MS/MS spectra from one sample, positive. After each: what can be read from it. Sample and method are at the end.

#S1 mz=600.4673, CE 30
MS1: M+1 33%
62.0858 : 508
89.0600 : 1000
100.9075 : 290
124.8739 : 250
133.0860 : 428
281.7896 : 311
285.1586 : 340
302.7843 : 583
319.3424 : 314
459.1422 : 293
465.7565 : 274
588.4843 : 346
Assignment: The ion is C30H66NO10+. Some main peaks are unassigned, so the spectrum may be mixed. tR 7.1 min.

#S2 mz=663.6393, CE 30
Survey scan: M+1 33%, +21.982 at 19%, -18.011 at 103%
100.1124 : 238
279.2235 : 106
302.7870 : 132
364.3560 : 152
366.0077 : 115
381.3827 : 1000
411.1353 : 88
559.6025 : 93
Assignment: Ion formula probably C42H83N2O3+. Another ion of the same compound would help confirm this. tR 7.2 min.

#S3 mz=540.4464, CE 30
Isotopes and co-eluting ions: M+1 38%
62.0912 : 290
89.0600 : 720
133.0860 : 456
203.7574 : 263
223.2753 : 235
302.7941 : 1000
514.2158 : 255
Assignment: Unknown. tR 7.1 min.

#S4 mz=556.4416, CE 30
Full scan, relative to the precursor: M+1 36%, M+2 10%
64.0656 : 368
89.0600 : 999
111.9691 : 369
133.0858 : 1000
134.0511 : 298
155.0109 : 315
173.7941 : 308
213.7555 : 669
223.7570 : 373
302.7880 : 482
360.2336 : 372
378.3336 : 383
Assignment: Ion formula probably C28H62NO9+. Some main peaks are unassigned, so the spectrum may be mixed. tR 7.1 min.

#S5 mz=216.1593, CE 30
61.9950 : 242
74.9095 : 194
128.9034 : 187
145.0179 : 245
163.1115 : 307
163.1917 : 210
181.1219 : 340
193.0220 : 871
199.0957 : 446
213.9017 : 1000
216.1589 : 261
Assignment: Ion formula probably C11H22NO3+. The call may need more than this one scan. Some main peaks are unassigned, so the spectrum may be mixed. The spectrum may be mixed. tR 7.1 min.

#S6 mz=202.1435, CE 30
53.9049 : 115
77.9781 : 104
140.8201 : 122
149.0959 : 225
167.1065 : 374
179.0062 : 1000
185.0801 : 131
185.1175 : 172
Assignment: Ion C10H20NO3+, likely [M+NH4]+ of C10H16O3; structure open. Some main peaks are unassigned, so the spectrum may be mixed. The spectrum may be mixed. tR 7.2 min.

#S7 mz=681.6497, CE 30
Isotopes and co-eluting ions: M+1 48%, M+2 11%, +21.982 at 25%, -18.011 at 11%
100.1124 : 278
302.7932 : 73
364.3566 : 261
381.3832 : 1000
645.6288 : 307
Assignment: The ion is C42H85N2O4+. tR 7.1 min.

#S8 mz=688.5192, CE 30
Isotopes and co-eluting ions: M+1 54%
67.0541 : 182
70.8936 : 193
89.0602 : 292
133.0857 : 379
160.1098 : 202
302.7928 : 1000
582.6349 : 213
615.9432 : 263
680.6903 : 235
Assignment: No confident match or formula. tR 7.2 min.

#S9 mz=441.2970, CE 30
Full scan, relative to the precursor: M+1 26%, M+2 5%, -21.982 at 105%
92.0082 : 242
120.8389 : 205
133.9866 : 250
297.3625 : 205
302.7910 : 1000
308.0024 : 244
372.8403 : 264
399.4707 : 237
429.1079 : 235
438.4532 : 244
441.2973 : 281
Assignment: The ion is C26H42NaO4+. Another ion of the same compound would help confirm this. Some main peaks are unassigned, so the spectrum may be mixed. tR 7.2 min.

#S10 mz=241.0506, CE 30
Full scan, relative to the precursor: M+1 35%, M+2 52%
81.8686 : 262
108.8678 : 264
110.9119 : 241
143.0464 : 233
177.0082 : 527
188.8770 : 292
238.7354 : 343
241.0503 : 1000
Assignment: Likely inorganic or metal-containing ion. tR 7.2 min.

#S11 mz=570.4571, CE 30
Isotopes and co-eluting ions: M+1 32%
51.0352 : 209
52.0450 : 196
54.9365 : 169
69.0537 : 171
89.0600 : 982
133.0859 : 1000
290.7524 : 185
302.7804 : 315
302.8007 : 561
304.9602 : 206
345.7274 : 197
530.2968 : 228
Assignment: The ion is C29H64NO9+. This scan alone may not settle the call. Some main peaks are unassigned, so the spectrum may be mixed. tR 7.2 min.

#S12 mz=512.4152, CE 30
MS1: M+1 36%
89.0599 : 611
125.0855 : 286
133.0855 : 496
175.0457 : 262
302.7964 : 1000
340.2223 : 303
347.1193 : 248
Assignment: Ion formula probably C26H58NO8+. Some main peaks are unassigned, so the spectrum may be mixed. tR 7.1 min.

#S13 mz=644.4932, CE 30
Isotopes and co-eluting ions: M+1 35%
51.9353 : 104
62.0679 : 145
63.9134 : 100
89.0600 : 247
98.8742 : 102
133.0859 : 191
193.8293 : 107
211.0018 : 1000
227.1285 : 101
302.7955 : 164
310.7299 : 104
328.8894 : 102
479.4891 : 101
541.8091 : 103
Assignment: No annotation. tR 7.1 min.

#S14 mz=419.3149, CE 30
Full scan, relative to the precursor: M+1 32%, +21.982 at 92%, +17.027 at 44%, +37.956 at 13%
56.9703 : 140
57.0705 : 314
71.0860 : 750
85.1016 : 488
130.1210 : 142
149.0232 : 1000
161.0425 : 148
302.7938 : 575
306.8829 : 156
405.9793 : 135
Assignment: Ion C26H43O4+, likely [M+H]+ of C26H42O4; structure open. Class: Benzene and substituted derivatives. tR 7.2 min.
Peak formulas, by exact mass: m/z 57.0705 C4H9+; m/z 71.0860 C5H11+; m/z 85.1016 C6H13+; m/z 149.0232 C8H5O3+
Chance of each structure for C26H42O4 [M+H]+: 30% Diisononyl phthalate, CC(C)CCCCCCOC(=O)c1ccccc1C(=O)OCCCCCCC(C)C; 5% Bis(3,5,5-trimethylhexyl) phthalate, CC(CCOC(=O)c1ccccc1C(=O)OCCC(C)CC(C)(C)C)CC(C)(C)C; 3% bis(2,4-dimethylheptyl) benzene-1,2-dicarboxylate, CCCC(C)CC(C)COC(=O)c1ccccc1C(=O)OCC(C)CC(C)CCC; 62% other

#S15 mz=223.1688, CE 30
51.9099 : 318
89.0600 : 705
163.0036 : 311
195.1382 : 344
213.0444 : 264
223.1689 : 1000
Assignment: Ion formula probably C14H23O2+. tR 7.2 min.
Peak formulas, by exact mass: m/z 195.1382 C12H19O2+ (C2H4 lost); m/z 223.1689 C14H23O2+ (precursor)

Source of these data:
Mass spectrometer: Thermo Q Exactive HF-X Orbitrap
This injection: run type: pooled QC; method: data-dependent MS2, positive mode; chromatography: Reversed phase; Thermo Accucore C30 (150 x 2.1mm,2.6um); material: Hep3B Cells
Data set: Hep3B PNPLA3 wild type and PNPLA3(I148M) lipidomics
